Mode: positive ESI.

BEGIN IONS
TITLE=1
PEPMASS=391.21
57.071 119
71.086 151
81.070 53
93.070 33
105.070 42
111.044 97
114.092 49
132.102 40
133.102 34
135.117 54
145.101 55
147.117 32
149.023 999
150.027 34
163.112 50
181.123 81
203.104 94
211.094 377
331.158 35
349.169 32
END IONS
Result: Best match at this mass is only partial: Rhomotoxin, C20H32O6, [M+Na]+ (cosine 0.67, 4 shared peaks). Small ions: 163.112 C11H15O+, 145.101 C11H13+, 111.044 C6H7O2+, 81.070 C6H9+, 71.086 C5H11+, 57.071 C4H9+. Eluted at 5.5 min.

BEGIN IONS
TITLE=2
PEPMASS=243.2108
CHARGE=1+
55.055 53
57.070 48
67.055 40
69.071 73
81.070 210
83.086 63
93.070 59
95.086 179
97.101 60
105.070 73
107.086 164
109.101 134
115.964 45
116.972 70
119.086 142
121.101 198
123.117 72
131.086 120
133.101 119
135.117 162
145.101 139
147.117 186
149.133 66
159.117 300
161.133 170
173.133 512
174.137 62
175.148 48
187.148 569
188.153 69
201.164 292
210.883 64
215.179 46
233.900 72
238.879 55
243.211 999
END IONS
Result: Small ions: 173.133 C13H17+, 161.133 C12H17+, 159.117 C12H15+, 149.133 C11H17+, 145.101 C11H13+, 131.086 C10H11+, 123.117 C9H15+, 119.086 C9H11+, 109.101 C8H13+, 107.086 C8H11+, 105.070 C8H9+, 97.101 C7H13+, 95.086 C7H11+, 93.070 C7H9+, 83.086 C6H11+, 81.070 C6H9+, 69.071 C5H9+, 67.055 C5H7+, 57.070 C4H9+, 55.055 C4H7+. Eluted at 5.6 min.

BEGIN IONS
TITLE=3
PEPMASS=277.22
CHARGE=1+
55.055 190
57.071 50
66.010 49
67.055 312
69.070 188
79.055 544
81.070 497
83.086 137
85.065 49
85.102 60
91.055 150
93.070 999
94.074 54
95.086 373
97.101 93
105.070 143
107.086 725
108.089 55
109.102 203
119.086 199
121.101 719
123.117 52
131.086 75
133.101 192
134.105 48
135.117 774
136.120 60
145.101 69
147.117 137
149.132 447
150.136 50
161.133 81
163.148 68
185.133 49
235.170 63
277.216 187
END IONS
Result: Small ions: 85.102 C6H13+, 69.070 C5H9+, 67.055 C5H7+, 57.071 C4H9+, 55.055 C4H7+. Eluted at 5.5 min.

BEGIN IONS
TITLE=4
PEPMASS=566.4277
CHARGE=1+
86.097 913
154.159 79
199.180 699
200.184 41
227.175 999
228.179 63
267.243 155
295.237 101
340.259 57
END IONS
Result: Small ions: 154.159 C10H20N+, 86.097 C5H12N+. Eluted at 5.6 min.

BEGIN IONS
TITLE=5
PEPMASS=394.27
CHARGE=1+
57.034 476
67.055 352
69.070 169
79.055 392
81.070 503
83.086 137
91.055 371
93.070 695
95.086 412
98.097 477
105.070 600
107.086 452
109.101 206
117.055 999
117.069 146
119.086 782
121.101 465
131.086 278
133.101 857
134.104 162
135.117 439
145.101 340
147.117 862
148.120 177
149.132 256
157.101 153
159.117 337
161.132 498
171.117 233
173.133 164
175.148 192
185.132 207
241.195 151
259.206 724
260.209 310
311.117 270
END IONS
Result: Small ions: 173.133 C13H17+, 171.117 C13H15+, 161.132 C12H17+, 159.117 C12H15+, 157.101 C12H13+, 149.132 C11H17+, 145.101 C11H13+, 131.086 C10H11+, 119.086 C9H11+, 117.055 C5H9O3+, 109.101 C8H13+, 107.086 C8H11+, 105.070 C8H9+, 98.097 C6H12N+, 95.086 C7H11+, 93.070 C7H9+, 91.055 C7H7+, 83.086 C6H11+, 81.070 C6H9+, 79.055 C6H7+, 69.070 C5H9+, 67.055 C5H7+, 57.034 C3H5O+. Eluted at 5.5 min.

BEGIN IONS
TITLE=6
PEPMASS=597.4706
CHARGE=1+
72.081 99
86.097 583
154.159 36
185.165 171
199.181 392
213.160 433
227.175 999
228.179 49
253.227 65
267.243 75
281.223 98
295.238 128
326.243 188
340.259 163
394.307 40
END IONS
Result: Small ions: 86.097 C5H12N+, 72.081 C4H10N+. Eluted at 5.4 min.

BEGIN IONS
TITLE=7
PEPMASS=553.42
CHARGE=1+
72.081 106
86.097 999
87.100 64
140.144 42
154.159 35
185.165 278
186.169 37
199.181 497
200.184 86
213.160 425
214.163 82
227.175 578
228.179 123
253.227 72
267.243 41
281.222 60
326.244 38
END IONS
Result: Small ions: 86.097 C5H12N+, 72.081 C4H10N+. Eluted at 5.5 min.

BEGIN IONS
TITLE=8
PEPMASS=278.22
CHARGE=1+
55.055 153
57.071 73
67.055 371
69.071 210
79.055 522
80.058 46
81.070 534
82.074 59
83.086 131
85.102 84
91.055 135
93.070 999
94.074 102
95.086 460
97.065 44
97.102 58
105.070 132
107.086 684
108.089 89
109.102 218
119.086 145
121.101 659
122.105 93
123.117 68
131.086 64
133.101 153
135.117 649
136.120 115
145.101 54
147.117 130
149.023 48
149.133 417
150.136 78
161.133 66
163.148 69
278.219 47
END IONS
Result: Tentative composition C18H29O2+. What was isolated is the M+1 isotope of that ion. Eluted at 5.5 min.

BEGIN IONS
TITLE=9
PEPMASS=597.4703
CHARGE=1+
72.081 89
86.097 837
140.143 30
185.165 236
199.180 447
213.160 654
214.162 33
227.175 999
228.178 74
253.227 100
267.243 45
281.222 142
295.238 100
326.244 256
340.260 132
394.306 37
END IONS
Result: Small ions: 86.097 C5H12N+, 72.081 C4H10N+. Eluted at 5.5 min.

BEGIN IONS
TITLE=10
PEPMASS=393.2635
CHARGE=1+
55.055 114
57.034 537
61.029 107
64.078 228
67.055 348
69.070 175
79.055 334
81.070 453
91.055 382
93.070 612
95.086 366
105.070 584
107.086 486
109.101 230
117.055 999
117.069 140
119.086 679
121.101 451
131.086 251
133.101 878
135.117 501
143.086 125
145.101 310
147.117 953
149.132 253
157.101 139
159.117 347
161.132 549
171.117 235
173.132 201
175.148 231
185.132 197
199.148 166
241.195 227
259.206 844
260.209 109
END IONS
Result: Small ions: 173.132 C13H17+, 171.117 C13H15+, 161.132 C12H17+, 159.117 C12H15+, 157.101 C12H13+, 149.132 C11H17+, 145.101 C11H13+, 143.086 C11H11+, 131.086 C10H11+, 119.086 C9H11+, 117.055 C5H9O3+, 109.101 C8H13+, 107.086 C8H11+, 105.070 C8H9+, 95.086 C7H11+, 93.070 C7H9+, 91.055 C7H7+, 81.070 C6H9+, 79.055 C6H7+, 69.070 C5H9+, 67.055 C5H7+, 61.029 C2H5O2+, 57.034 C3H5O+, 55.055 C4H7+. Eluted at 5.6 min.

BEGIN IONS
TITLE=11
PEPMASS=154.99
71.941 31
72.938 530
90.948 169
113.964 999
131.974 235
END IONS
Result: Likely inorganic or metal-containing ion. Eluted at 5.5 min.

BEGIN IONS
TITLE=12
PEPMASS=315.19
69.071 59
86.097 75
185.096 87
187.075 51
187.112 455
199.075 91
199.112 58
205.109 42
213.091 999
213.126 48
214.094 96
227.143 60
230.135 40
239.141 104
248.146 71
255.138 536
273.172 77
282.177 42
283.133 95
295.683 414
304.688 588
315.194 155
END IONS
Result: Small ions: 86.097 C5H12N+, 69.071 C5H9+. Eluted at 5.5 min.

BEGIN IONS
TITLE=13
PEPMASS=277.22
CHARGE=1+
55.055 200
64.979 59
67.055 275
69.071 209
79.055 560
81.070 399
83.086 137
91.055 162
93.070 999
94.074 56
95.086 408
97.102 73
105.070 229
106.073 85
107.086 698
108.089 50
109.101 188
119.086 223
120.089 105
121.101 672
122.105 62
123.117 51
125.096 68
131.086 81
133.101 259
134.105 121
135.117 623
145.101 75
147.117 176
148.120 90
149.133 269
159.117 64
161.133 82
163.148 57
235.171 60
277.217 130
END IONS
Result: Small ions: 69.071 C5H9+, 67.055 C5H7+, 55.055 C4H7+. Eluted at 5.5 min.

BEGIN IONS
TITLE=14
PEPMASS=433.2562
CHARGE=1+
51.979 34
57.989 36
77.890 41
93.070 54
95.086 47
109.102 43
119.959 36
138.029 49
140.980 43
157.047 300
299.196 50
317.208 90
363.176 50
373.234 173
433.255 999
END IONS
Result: Small ions: 109.102 C8H13+, 95.086 C7H11+, 93.070 C7H9+. Eluted at 5.6 min.

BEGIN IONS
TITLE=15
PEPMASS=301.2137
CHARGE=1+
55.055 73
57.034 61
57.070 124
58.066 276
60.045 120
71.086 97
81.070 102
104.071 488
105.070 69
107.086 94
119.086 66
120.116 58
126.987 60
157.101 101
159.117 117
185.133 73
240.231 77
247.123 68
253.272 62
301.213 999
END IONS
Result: Small ions: 119.086 C9H11+, 107.086 C8H11+, 105.070 C8H9+, 104.071 C4H10NO2+, 81.070 C6H9+, 71.086 C5H11+, 60.045 C2H6NO+, 58.066 C3H8N+, 57.070 C4H9+, 57.034 C3H5O+, 55.055 C4H7+. Eluted at 5.5 min.

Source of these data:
Species: Euphorbiaceae
Mass spectrometer: Q-Exactive Plus
Study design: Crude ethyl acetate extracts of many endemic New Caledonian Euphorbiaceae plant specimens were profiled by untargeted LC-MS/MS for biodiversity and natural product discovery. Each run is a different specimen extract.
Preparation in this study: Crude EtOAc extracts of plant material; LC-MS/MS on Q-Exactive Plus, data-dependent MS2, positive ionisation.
Setting: New Caledonia
Material: plant crude extract
Method: Q-Exactive Plus, ddMS2, positive mode
Extract: ethyl acetate
Data set: New Caledonian Euphorbiaceae part2
